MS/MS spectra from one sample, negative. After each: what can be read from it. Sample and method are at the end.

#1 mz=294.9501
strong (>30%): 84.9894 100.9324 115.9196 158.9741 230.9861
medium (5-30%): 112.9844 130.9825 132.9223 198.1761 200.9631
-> Likely inorganic or metal-containing ion. RT = 13.8 min CE 30.

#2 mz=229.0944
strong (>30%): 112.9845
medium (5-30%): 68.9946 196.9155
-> Tentative composition C8H13N4O4-. This ion alone may not settle the call. Much of the strong signal is not assigned to this ion. The spectrum may be mixed. RT = 13.8 min CE 30.

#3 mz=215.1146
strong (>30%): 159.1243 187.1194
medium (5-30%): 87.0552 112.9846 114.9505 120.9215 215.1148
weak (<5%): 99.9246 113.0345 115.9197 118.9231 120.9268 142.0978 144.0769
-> Tentative composition C8H15N4O3-. RT = 13.8 min CE 30.
Annotated peaks: 215.1148 = precursor; 187.1194 = C7H15N4O2-; 159.1243 = C6H15N4O-; 142.0978 = C6H12N3O-

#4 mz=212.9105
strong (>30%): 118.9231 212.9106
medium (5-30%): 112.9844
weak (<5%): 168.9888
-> Likely inorganic or metal-containing ion. RT = 13.7 min CE 30.

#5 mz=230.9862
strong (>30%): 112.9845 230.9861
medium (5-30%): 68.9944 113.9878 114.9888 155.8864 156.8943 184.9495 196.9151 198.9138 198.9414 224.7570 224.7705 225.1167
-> Likely inorganic or metal-containing ion. RT = 13.8 min CE 30.

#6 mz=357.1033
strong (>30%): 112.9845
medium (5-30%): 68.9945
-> Tentative composition C11H18N4NaO8-. This ion alone may not settle the call. RT = 13.7 min CE 30.
Annotated peaks: 112.9845 = C2H2NaO4-

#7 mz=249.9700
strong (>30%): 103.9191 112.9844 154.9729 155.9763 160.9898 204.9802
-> Likely inorganic or metal-containing ion. The spectrum may be mixed. RT = 13.8 min CE 30.

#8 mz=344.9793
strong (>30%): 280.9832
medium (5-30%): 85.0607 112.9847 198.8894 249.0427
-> Likely inorganic or metal-containing ion. RT = 13.8 min CE 30.

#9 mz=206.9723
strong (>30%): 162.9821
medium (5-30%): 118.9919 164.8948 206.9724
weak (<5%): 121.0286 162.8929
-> Likely inorganic or metal-containing ion. This scan alone may not settle the call. RT = 13.7 min CE 30.

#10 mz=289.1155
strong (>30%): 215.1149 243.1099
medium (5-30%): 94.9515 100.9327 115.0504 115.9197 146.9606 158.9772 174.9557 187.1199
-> Tentative composition C10H17N4O6-. Class: Carboxylic acids and derivatives. RT = 13.8 min CE 30.
Annotated peaks: 243.1099 = C9H15N4O4-; 215.1149 = C8H15N4O3-; 187.1199 = C7H15N4O2-; 115.0504 = C4H7N2O2-

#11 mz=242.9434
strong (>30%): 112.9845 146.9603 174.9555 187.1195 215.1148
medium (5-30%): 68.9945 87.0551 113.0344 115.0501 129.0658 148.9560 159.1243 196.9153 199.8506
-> No formula scored well. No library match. The spectrum may be mixed. RT = 13.7 min CE 30.

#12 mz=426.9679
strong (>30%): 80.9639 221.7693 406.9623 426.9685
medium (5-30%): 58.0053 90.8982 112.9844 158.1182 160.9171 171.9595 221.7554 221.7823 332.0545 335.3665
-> Neutral losses: HF to 406.9623. No formula scored well. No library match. RT = 13.8 min CE 30.

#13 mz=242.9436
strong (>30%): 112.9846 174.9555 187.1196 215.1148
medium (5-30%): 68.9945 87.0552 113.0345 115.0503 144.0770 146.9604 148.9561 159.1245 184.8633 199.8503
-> No formula scored well. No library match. The spectrum may be mixed. RT = 13.8 min CE 30.

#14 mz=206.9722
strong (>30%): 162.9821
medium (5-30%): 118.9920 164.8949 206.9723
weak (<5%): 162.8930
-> Likely inorganic or metal-containing ion. RT = 13.8 min CE 30.

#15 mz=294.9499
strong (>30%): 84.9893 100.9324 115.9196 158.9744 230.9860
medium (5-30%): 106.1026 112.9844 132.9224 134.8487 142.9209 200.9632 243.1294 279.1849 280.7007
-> Likely inorganic or metal-containing ion. RT = 13.8 min CE 30.

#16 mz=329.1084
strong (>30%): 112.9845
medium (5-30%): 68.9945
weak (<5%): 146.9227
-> Tentative composition C10H16F3N4O5-. This ion alone may not settle the call. RT = 13.8 min CE 30.
Annotated peaks: 112.9845 = C2F3O2-

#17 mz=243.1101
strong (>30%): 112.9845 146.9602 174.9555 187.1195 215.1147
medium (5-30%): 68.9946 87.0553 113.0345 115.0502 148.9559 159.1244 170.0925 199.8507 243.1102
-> Likely magnesium adduct ion: MgC11H15N4O-. RT = 13.9 min CE 30.

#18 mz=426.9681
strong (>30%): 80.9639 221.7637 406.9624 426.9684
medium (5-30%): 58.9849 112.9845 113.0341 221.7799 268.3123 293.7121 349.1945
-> Likely inorganic or metal-containing ion. RT = 13.8 min CE 30.

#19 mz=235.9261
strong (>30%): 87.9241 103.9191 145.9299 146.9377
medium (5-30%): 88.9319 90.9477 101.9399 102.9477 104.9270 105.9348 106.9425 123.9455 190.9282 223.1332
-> Likely inorganic or metal-containing ion. RT = 13.8 min CE 30.

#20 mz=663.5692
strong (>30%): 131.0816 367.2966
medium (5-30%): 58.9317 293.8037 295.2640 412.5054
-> Tentatively CCCCCCCCCC=CCCCCCCCC(=O)OC(CCCCCCCC)CCCCCCC(=O)NC(CCCN)C(=O)O or a related isomer (C40H76N2O5, [M-H]-). RT = 13.8 min CE 30.
Possible structures for C40H76N2O5 [M-H]- (probability): 27% CCCCCCCCCC=CCCCCCCCC(=O)OC(CCCCCCCC)CCCCCCC(=O)NC(CCCN)C(=O)O; 10% CCCCCCCCCCCCCC(CC(=O)NC(CCCN)C(=O)O)OC(=O)CCCCCCCCCC1CC1CCCCCC; 63% not listed
Annotated peaks: 367.2966 = C21H39N2O3-; 295.2640 = C19H35O2-; 131.0816 = C5H11N2O2-

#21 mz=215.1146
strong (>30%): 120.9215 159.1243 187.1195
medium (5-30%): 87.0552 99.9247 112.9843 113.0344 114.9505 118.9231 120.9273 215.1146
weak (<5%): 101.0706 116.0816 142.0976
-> Tentative composition C8H15N4O3-. Class: Carboxylic acids and derivatives. RT = 13.8 min CE 30.
Annotated peaks: 215.1146 = precursor; 187.1195 = C7H15N4O2-; 159.1243 = C6H15N4O-; 142.0976 = C6H12N3O-

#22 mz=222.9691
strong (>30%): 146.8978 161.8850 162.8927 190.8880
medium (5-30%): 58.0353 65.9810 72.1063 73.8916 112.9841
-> Likely inorganic or metal-containing ion. RT = 13.8 min CE 30.

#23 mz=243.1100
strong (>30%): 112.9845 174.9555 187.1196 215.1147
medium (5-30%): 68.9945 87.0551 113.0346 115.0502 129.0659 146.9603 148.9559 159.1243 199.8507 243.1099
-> Likely magnesium adduct ion: MgC11H15N4O-. RT = 13.8 min CE 30.

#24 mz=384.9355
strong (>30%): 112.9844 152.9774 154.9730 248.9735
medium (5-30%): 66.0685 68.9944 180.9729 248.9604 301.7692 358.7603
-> Likely inorganic or metal-containing ion. RT = 13.8 min CE 30.

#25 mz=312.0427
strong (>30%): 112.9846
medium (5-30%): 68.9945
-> Likely inorganic or metal-containing ion. RT = 13.8 min CE 30.

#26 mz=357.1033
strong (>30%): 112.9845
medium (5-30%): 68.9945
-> Tentative composition C11H18N4NaO8-. This ion alone may not settle the call. RT = 13.8 min CE 30.
Annotated peaks: 112.9845 = C2H2NaO4-

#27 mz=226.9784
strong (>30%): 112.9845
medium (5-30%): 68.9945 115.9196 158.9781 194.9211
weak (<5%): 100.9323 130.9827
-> Likely inorganic or metal-containing ion. RT = 13.8 min CE 30.

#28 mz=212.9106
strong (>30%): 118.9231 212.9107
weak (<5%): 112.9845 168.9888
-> Likely inorganic or metal-containing ion. RT = 13.8 min CE 30.

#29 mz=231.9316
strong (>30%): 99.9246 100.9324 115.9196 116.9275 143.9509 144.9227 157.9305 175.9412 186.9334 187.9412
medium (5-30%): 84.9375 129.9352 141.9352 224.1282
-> Likely inorganic or metal-containing ion. RT = 13.8 min CE 30.

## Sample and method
MS platform: Thermo Q Exactive HF-X Orbitrap
Preparation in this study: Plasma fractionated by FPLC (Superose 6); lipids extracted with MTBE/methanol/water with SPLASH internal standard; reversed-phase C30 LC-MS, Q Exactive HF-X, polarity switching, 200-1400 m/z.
Study design: Lipidomics of plasma lipoprotein fractions separated by size exclusion chromatography from transgenic mice carrying human PNPLA3 I148M or wild-type PNPLA3. The aim is to compare triglyceride abundance across VLDL fractions to assess VLDL secretion differences.
Run type: pooled QC
Method: reversed phase C30, polarity switching
This injection: sample source: Plasma VLDL Fraction; material: Blood (plasma)
Dataset: Lipidomics characterization from plasma VLDL fractions isolated from human PNPLA3 wild type and human PNPLA3(I148M) knock in mice.
Repository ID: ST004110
